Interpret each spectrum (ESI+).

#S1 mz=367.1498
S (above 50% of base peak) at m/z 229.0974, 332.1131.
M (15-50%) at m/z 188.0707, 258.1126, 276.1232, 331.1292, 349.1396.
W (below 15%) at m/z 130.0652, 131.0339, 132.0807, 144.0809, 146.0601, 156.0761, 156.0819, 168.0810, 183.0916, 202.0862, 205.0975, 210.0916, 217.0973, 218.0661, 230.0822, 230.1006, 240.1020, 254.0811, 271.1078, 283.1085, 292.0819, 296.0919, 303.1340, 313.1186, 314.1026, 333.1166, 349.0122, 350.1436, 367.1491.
[M+H]+ of C17H22N2O7; probably 1-beta-D-Glucopyranosyl-L-tryptophan, NC(Cc1cn(C2OC(CO)C(O)C(O)C2O)c2ccccc12)C(=O)O or a near isomer. Estimated probability 0.84. RT = 1.1 min.
Candidates for C17H22N2O7 [M+H]+, with the chance of each: Tryptophan 2-C-mannoside, NC(Cc1c(C2OC(CO)C(O)C(O)C2O)[nH]c2ccccc12)C(=O)O: 0.30; 1-beta-D-Glucopyranosyl-L-tryptophan, NC(Cc1cn(C2OC(CO)C(O)C(O)C2O)c2ccccc12)C(=O)O: 0.22; O=C(O)C1Cc2c([nH]c3ccccc23)C(C(O)C(O)C(O)C(O)CO)N1: 0.03; none of these: 0.45
Peak formulas, by exact mass: 367.1491 C17H23N2O7+ (precursor); 349.1396 C17H21N2O6+; 332.1131 C17H18NO6+; 331.1292 C17H19N2O5+; 314.1026 C17H16NO5+; 313.1186 C17H17N2O4+; 303.1340 C16H19N2O4+; 296.0919 C17H14NO4+; 283.1085 C16H15N2O3+; 276.1232 C15H18NO4+; 271.1078 C15H15N2O3+; 258.1126 C15H16NO3+; 254.0811 C15H12NO3+; 240.1020 C15H14NO2+; 229.0974 C13H13N2O2+; 218.0661 C8H12NO6+; 217.0973 C12H13N2O2+; 205.0975 C11H13N2O2+; 202.0862 C12H12NO2+; 188.0707 C11H10NO2+; 183.0916 C12H11N2+; 146.0601 C9H8NO+; 144.0809 C10H10N+; 132.0807 C9H10N+; 131.0339 C5H7O4+; 130.0652 C9H8N+

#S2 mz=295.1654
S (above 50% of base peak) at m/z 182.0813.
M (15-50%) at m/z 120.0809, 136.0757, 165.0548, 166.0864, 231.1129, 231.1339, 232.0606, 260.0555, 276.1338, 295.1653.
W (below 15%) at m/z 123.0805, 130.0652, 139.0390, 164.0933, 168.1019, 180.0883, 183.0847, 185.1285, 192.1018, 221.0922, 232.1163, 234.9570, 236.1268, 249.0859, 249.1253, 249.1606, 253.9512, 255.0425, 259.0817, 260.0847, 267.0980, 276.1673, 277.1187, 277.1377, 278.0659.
Ion C15H23N2O4+, likely [M+H]+ of C15H22N2O4; structure open. Class: Carboxylic acids and derivatives. Estimated probability 0.81. RT = 1.1 min.
Peak formulas, by exact mass: 295.1653 C15H23N2O4+ (precursor); 249.1606 C14H21N2O2+; 231.1339 C10H19N2O4+; 231.1129 C13H15N2O2+; 221.0922 C11H13N2O3+; 192.1018 C11H14NO2+; 185.1285 C9H17N2O2+; 182.0813 C9H12NO3+; 168.1019 C9H14NO2+; 166.0864 C9H12NO2+; 165.0548 C9H9O3+; 139.0390 C7H7O3+; 136.0757 C8H10NO+; 130.0652 C9H8N+; 123.0805 C8H11O+; 120.0809 C8H10N+

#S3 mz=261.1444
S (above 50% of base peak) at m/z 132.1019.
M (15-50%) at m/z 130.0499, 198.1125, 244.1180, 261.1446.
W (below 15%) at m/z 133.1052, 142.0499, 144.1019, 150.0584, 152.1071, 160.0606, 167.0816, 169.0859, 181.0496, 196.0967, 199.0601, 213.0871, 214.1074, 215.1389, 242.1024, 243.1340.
Tentatively gamma-Glutamylleucine, CC(C)CC(NC(=O)CCC(N)C(=O)O)C(=O)O or a related isomer (C11H20N2O5, [M+H]+). Class: Carboxylic acids and derivatives. Estimated probability 0.66. RT = 1.2 min.
Candidates for C11H20N2O5 [M+H]+, with the chance of each: gamma-Glutamylleucine, CC(C)CC(NC(=O)CCC(N)C(=O)O)C(=O)O: 0.66; gamma-Glu-Ile, CCC(C)C(NC(=O)CCC(N)C(=O)O)C(=O)O: 0.09; none of these: 0.25
Peak formulas, by exact mass: 261.1446 C11H21N2O5+ (precursor); 244.1180 C11H18NO5+; 198.1125 C10H16NO3+; 167.0816 C8H11N2O2+; 132.1019 C6H14NO2+; 130.0499 C5H8NO3+

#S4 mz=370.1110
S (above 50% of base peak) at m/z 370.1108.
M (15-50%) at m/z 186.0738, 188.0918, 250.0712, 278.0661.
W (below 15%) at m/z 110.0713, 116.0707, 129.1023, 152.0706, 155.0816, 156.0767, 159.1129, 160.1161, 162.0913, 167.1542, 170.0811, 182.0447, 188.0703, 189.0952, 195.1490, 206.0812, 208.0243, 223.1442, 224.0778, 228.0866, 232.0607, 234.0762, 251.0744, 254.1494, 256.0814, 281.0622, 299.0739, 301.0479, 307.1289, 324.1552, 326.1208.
Ion C14H21NNaO9+, likely [M+Na]+ of C14H21NO9; structure open. This ion alone may not settle the call. Estimated probability 0.87. RT = 1.2 min.
Peak formulas, by exact mass: 370.1108 C14H21NNaO9+ (precursor); 326.1208 C13H21NNaO7+; 299.0739 C11H16NaO8+; 278.0661 C13H12NO6+; 256.0814 C11H14NO6+; 250.0712 C12H12NO5+; 234.0762 C12H12NO4+; 232.0607 C12H10NO4+; 228.0866 C10H14NO5+; 206.0812 C11H12NO3+; 188.0918 C8H14NO4+; 188.0703 C11H10NO2+; 186.0738 C6H13NNaO4+; 182.0447 C8H8NO4+; 170.0811 C8H12NO3+; 162.0913 C10H12NO+; 152.0706 C8H10NO2+; 116.0707 C5H10NO2+

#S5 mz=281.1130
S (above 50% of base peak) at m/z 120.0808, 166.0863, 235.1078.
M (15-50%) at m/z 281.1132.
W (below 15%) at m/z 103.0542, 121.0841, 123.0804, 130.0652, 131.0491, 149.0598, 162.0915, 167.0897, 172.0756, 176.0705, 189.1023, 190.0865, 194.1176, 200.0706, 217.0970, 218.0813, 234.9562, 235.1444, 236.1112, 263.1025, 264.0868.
Tentatively beta-aspartyl-phenylalanine, NC(CC(=O)NC(Cc1ccccc1)C(=O)O)C(=O)O (C13H16N2O5, [M+H]+). Estimated probability 0.60. RT = 1.3 min.
Candidates for C13H16N2O5 [M+H]+, with the chance of each: beta-aspartyl-phenylalanine, NC(CC(=O)NC(Cc1ccccc1)C(=O)O)C(=O)O: 0.60; Asp-Phe, NC(CC(=O)O)C(=O)NC(Cc1ccccc1)C(=O)O: 0.05; none of these: 0.35
Peak formulas, by exact mass: 281.1132 C13H17N2O5+ (precursor); 235.1078 C12H15N2O3+; 218.0813 C12H12NO3+; 189.1023 C11H13N2O+; 166.0863 C9H12NO2+; 120.0808 C8H10N+

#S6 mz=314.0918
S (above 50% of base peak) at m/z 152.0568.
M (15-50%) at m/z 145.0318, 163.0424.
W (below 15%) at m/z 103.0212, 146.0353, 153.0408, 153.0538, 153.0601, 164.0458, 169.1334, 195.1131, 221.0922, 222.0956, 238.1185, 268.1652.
[M+H]+ of C11H15N5O4S, probably CSCC1OC(n2cnc3c(=O)[nH]c(N)nc32)C(O)C1O. Class: 5'-deoxyribonucleosides. Estimated probability 0.74. RT = 1.3 min.
Candidates for C11H15N5O4S [M+H]+, with the chance of each: CSCC1OC(n2cnc3c(=O)[nH]c(N)nc32)C(O)C1O: 0.74; none of these: 0.26
Peak formulas, by exact mass: 163.0424 C6H11O3S+ (piece *C1OC(CSC)C(O)C1O); 152.0568 C5H6N5O+ protonated guanine; 145.0318 C6H9O2S+

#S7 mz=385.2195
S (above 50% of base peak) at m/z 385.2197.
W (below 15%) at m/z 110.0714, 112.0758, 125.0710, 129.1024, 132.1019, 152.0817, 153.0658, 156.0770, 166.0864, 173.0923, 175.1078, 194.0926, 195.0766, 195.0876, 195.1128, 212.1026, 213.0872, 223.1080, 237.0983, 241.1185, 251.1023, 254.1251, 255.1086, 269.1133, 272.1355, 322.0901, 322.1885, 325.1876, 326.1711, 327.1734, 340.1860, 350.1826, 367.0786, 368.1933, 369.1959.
Formula candidates: C16H29N6O5+ (97% of fragment height). The first would be C16H28N6O5 as [M+H]+. If C16H29N6O5+: peaks explained: 368.1933 C16H26N5O5+, 350.1826 C16H24N5O4+, 326.1711 C15H24N3O5+, 325.1876 C15H25N4O4+, 322.1885 C15H24N5O3+, 272.1355 C10H18N5O4+, 269.1133 C12H17N2O5+, 255.1086 C10H15N4O4+, 254.1251 C10H16N5O3+, 251.1023 C12H15N2O4+, 241.1185 C11H17N2O4+, 237.0983 C10H13N4O3+, 223.1080 C11H15N2O3+, 213.0872 C9H13N2O4+, 212.1026 C9H14N3O3+, 195.1128 C10H15N2O2+, 195.0876 C8H11N4O2+, 195.0766 C9H11N2O3+, 194.0926 C9H12N3O2+, 175.1078 C7H15N2O3+, 173.0923 C7H13N2O3+, 166.0864 C9H12NO2+, 156.0770 C6H10N3O2+, 153.0658 C7H9N2O2+, 152.0817 C7H10N3O+, 132.1019 C6H14NO2+, 129.1024 C6H13N2O+, 125.0710 C6H9N2O+, 112.0758 C6H10NO+, 110.0714 C5H8N3+. Precursor loses NH3 to 368.1933. RT = 1.3 min

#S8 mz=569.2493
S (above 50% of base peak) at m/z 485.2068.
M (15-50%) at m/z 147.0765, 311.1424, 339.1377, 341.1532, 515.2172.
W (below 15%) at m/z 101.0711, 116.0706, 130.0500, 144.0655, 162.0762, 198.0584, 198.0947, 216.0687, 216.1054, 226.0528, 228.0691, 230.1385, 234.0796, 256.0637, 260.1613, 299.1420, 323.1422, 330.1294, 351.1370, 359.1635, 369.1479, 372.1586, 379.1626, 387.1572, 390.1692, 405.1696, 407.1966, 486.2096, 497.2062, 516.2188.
Precursor loses 3 H2O to 515.2172. Fragments with one fitting formula: 147.0765 C5H11N2O3+, 130.0500 C5H8NO3+. RT = 1.3 min

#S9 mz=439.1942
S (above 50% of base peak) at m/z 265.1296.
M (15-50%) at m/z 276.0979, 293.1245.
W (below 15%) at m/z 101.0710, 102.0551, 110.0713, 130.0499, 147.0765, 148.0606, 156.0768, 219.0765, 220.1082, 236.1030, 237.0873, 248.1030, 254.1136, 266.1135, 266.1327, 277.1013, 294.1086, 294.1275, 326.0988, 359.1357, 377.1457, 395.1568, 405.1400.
Formula candidates: C18H27N6O7+ (97% of fragment height). Fragments with one fitting formula: 147.0765 C5H11N2O3+, 130.0499 C5H8NO3+. RT = 1.4 min

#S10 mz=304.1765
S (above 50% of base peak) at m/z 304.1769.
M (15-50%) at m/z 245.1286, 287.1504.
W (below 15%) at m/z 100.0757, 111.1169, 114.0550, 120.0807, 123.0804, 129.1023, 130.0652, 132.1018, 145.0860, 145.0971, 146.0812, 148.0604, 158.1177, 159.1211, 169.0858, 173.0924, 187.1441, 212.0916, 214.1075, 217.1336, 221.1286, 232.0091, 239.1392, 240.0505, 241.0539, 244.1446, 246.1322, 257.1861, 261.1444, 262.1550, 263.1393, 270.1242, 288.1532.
Tentatively N=C(N)NCCCC1NC(=O)C(Cc2ccccc2)NC1=O or a related isomer (C15H21N5O2, [M+H]+). Class: Carboxylic acids and derivatives. Estimated probability 0.63. RT = 1.4 min.
Candidates for C15H21N5O2 [M+H]+, with the chance of each: N=C(N)NCCCC1NC(=O)C(Cc2ccccc2)NC1=O: 0.63; none of these: 0.37
Peak formulas, by exact mass: 304.1769 C15H22N5O2+ (precursor); 287.1504 C15H19N4O2+; 245.1286 C14H17N2O2+; 244.1446 C14H18N3O+; 217.1336 C13H17N2O+; 158.1177 C8H16NO2+; 129.1023 C6H13N2O+

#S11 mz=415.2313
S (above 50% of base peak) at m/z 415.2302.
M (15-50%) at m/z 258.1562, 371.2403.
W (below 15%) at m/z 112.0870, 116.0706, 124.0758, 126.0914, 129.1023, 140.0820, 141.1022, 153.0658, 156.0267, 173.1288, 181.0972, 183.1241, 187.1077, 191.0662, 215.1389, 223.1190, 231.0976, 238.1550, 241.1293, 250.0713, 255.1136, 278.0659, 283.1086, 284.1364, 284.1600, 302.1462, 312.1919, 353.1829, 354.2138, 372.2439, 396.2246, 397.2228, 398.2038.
Formula candidates: C17H31N6O6+ (89% of fragment height). Fragments with one fitting formula: 173.1288 C8H17N2O2+, 141.1022 C7H13N2O+, 129.1023 C6H13N2O+, 116.0706 C5H10NO2+, 112.0870 C5H10N3+. RT = 1.4 min

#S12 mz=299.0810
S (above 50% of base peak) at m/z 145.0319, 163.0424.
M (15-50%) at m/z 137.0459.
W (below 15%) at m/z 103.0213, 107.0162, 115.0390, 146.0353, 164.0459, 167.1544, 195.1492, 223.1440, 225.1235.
Tentatively 5'-Methylthioinosine, CSCC1OC(n2cnc3c(=O)[nH]cnc32)C(O)C1O or a related isomer (C11H14N4O4S, [M+H]+). Estimated probability 0.65. RT = 1.5 min.
Candidates for C11H14N4O4S [M+H]+, with the chance of each: 5'-Methylthioinosine, CSCC1OC(n2cnc3c(=O)[nH]cnc32)C(O)C1O: 0.26; CSC1OC(Cn2cnc3c(=O)[nH]cnc32)C(O)C1O: 0.04; CSC1C(O)C(CO)OC1n1cnc2c(=O)[nH]cnc21: 0.03; none of these: 0.67
Peak formulas, by exact mass: 163.0424 C6H11O3S+; 145.0319 C6H9O2S+; 137.0459 C5H5N4O+; 103.0213 C4H7OS+

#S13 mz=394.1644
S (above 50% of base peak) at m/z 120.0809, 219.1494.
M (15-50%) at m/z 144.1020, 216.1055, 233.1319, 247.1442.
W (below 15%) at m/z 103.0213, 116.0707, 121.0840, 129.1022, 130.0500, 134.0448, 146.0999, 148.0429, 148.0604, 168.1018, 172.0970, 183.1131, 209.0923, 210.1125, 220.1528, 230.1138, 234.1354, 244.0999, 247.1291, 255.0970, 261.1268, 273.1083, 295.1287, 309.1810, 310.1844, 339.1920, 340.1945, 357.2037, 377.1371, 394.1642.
Ion C15H28N3O7S+, likely [M+H]+ of C15H27N3O7S; structure open. This scan alone may not settle the call. Estimated probability 0.73. RT = 1.5 min.
Peak formulas, by exact mass: 394.1642 C15H28N3O7S+ (precursor); 377.1371 C15H25N2O7S+; 261.1268 C11H21N2O3S+; 247.1442 C14H19N2O2+; 247.1291 C10H19N2O5+; 233.1319 C10H21N2O2S+; 219.1494 C13H19N2O+; 216.1055 C10H18NO2S+; 172.0970 C8H14NO3+; 148.0604 C5H10NO4+; 144.1020 C7H14NO2+; 134.0448 C4H8NO4+; 120.0809 C8H10N+

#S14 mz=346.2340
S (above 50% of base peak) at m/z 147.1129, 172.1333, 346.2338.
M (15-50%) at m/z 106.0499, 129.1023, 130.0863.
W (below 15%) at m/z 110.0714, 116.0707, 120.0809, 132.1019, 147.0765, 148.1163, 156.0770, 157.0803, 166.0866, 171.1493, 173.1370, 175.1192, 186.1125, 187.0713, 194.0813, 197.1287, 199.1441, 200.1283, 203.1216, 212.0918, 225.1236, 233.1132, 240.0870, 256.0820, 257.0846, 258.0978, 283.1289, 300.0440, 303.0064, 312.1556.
Ion C16H32N3O5+, likely [M+H]+ of C16H31N3O5; structure open. Estimated probability 0.77. RT = 1.5 min.
Peak formulas, by exact mass: 346.2338 C16H32N3O5+ (precursor); 200.1283 C10H18NO3+; 197.1287 C10H17N2O2+; 187.0713 C7H11N2O4+; 172.1333 C9H18NO2+; 171.1493 C9H19N2O+; 156.0770 C6H10N3O2+; 147.1129 C6H15N2O2+; 130.0863 C6H12NO2+; 129.1023 C6H13N2O+; 116.0707 C5H10NO2+; 110.0714 C5H8N3+; 106.0499 C3H8NO3+

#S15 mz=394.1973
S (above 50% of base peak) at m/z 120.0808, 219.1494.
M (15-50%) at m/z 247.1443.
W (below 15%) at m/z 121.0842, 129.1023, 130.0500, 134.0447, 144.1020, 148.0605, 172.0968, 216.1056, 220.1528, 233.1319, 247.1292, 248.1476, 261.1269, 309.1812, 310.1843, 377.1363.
Tentatively Val-Phe-Glu, CC(C)C(N)C(=O)NC(Cc1ccccc1)C(=O)NC(CCC(=O)O)C(=O)O or a related isomer (C19H27N3O6, [M+H]+). Class: Polypeptides. Estimated probability 0.67. RT = 1.5 min.
Candidates for C19H27N3O6 [M+H]+, with the chance of each: Val-Phe-Glu, CC(C)C(N)C(=O)NC(Cc1ccccc1)C(=O)NC(CCC(=O)O)C(=O)O: 0.67; Phe-Val-Glu, CC(C)C(NC(=O)C(N)Cc1ccccc1)C(=O)NC(CCC(=O)O)C(=O)O: 0.04; none of these: 0.29
Peak formulas, by exact mass: 247.1443 C14H19N2O2+; 247.1292 C10H19N2O5+; 233.1319 C18H17+; 219.1494 C13H19N2O+; 148.0605 C5H10NO4+; 144.1020 C7H14NO2+; 120.0808 C8H10N+

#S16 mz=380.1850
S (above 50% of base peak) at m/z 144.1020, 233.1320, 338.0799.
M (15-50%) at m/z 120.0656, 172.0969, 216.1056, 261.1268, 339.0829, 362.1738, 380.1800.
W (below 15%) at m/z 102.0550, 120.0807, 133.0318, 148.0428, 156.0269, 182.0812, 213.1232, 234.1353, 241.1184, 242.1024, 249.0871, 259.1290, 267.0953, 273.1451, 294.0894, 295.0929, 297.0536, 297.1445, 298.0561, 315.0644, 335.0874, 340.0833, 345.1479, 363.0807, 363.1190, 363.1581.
Ion C15H30N3O6S+, likely [M+H]+ of C15H29N3O6S; structure open. Estimated probability 0.75. RT = 1.5 min.
Candidates for C15H29N3O6S [M+H]+, with the chance of each: CCC(C)C(NC(=O)C(N)CCS(C)=O)C(=O)NC(C(=O)O)C(C)O (in silico): 0.08; CC(C)CC(NC(=O)C(N)CCS(C)=O)C(=O)NC(C(=O)O)C(C)O (in silico): 0.04; none of these: 0.88
Peak formulas, by exact mass: 363.1581 C15H27N2O6S+; 362.1738 C15H28N3O5S+; 345.1479 C15H25N2O5S+; 297.1445 C14H21N2O5+; 273.1451 C12H21N2O5+; 261.1268 C11H21N2O3S+; 259.1290 C11H19N2O5+; 242.1024 C11H16NO5+; 241.1184 C11H17N2O4+; 233.1320 C10H21N2O2S+; 216.1056 C10H18NO2S+; 213.1232 C10H17N2O3+; 182.0812 C9H12NO3+; 172.0969 C8H14NO3+; 148.0428 C5H10NO2S+; 144.1020 C7H14NO2+; 133.0318 C5H9O2S+; 120.0807 C8H10N+; 120.0656 C4H10NO3+; 102.0550 C4H8NO2+

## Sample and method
Species: Streptomyces sp. BK042
Mass spectrometer: Q Exactive
Medium: R2A
Extract: methanol-water (1:1)
Method: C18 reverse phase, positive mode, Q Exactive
Strain: Streptomyces sp. BK042
Material: culture supernatant
Data set: Populus trees 153 microbial isolates
Keywords: Populus tree, Plant-microbiome
